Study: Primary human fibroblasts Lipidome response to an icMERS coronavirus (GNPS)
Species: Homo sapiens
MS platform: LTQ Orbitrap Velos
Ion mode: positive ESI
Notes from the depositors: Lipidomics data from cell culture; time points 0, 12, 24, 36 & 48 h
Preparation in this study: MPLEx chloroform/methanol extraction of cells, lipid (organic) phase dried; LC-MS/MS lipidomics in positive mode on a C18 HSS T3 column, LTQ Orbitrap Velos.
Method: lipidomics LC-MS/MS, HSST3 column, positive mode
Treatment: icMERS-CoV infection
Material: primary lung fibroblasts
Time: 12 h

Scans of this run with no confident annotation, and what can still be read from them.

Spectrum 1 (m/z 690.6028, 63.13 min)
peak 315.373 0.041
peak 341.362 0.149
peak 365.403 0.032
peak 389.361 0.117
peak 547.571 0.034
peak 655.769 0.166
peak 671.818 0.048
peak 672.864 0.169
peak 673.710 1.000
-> Ion formula C43H80NO5+; adduct and structure open. A better scan would help confirm this. Some main peaks are unassigned, so the spectrum may be mixed.

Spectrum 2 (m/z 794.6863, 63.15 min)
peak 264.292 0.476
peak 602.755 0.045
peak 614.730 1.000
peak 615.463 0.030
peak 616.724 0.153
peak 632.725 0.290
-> Ion formula C48H92NO7+; adduct and structure open. A better scan would help confirm this. Some main peaks are unassigned, so the spectrum may be mixed.

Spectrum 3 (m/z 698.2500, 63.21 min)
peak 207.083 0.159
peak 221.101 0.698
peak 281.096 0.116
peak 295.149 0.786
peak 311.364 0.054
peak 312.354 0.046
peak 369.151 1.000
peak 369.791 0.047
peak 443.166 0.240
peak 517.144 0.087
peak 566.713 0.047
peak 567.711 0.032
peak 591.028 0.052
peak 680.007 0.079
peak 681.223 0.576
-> Reads as siloxane background ion. A better scan would help confirm this. Confidence 0.93.

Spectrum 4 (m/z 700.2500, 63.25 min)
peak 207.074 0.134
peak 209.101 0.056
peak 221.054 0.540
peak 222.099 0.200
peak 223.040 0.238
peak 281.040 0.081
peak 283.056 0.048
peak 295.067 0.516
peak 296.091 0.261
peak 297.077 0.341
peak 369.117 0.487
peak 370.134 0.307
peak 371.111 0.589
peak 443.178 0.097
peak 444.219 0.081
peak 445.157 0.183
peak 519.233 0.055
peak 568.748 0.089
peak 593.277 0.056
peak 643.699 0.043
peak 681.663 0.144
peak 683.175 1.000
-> Reads as siloxane background ion. A better scan would help confirm this. Confidence 0.93.

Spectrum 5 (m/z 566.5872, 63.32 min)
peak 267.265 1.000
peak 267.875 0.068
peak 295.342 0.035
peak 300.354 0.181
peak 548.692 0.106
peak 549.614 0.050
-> Ion formula C37H76NO2+; adduct and structure open. A better scan would help confirm this. Some main peaks are unassigned, so the spectrum may be mixed.

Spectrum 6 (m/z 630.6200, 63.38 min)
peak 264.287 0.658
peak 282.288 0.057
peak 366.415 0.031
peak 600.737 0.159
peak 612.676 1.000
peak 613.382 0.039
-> Ion formula C42H80NO2+; adduct and structure open. A better scan would help confirm this. Some main peaks are unassigned, so the spectrum may be mixed.

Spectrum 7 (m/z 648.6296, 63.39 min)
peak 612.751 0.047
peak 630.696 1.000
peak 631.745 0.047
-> Ion formula C42H82NO3+; adduct and structure open. A better scan would help confirm this. Some main peaks are unassigned, so the spectrum may be mixed.

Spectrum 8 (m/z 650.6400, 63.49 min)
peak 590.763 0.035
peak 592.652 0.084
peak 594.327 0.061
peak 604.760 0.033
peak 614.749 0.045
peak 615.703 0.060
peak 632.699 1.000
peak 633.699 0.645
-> Tentative composition C42H84NO3+. Some main peaks are unassigned, so the spectrum may be mixed.

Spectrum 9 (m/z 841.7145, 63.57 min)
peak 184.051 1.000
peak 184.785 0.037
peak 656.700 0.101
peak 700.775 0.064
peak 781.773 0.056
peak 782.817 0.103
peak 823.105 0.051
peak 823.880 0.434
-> Lipid SM 44:2;O2 (C49H97N2O6P, [M+H]+); chains and positions are not fixed. A better scan would help confirm this. Confidence 0.92.

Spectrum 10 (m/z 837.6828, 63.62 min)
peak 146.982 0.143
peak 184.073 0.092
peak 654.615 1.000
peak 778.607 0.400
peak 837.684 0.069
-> Precursor loses C3H9N to 778.607. Peaks explained: 778.607 C44H86NNaO6P+, 146.982 C2H5NaO4P+. Probably SM 42:1;O2, C47H95N2O6P, as [M+Na]+. Confidence 0.83.

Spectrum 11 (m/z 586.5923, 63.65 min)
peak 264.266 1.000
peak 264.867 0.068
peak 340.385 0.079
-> Likely formula C40H79NO3 ([M+H-2H2O]+, ion C40H76NO+). A better scan would help confirm this. Confidence 0.79.

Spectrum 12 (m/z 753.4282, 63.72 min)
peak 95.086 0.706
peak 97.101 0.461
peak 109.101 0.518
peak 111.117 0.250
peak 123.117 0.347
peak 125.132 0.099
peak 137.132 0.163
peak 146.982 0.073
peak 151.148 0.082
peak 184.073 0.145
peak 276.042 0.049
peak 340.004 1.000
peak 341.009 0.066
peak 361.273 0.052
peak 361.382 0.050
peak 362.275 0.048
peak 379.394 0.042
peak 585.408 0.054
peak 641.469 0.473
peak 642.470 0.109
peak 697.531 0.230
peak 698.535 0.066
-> Low-mass fragments fit 151.148 C11H19+, 137.132 C10H17+, 125.132 C9H17+, 123.117 C9H15+, 111.117 C8H15+, 109.101 C8H13+, 97.101 C7H13+, 95.086 C7H11+.

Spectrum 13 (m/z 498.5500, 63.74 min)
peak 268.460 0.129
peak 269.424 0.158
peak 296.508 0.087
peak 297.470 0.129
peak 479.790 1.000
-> Reads as inorganic or metal-containing ion. A better scan would help confirm this. Confidence 0.77.

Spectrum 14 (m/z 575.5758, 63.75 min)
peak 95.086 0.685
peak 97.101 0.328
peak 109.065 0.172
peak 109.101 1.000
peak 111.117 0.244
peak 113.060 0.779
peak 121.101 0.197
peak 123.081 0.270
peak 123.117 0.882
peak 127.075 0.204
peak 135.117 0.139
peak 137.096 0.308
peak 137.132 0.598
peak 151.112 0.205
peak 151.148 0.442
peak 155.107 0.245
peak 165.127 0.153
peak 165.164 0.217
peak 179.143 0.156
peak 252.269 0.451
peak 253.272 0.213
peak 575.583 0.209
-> Tentative composition C39H75O2+. Confidence 0.56.

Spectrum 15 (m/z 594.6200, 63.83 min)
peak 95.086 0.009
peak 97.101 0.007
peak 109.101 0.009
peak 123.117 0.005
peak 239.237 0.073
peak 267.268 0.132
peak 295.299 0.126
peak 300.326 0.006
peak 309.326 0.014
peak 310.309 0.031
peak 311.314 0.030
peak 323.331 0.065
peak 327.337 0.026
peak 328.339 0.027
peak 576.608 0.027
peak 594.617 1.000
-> Precursor loses H2O to 576.608. Ranked ion formulas (unconfirmed): C39H80NO2+, score 0.81. The first would be C39H79NO2 as [M+H]+. Under C39H80NO2+: fragments: 323.331 C22H43O+, 295.299 C20H39O+, 267.268 C18H35O+, 239.237 C16H31O+.
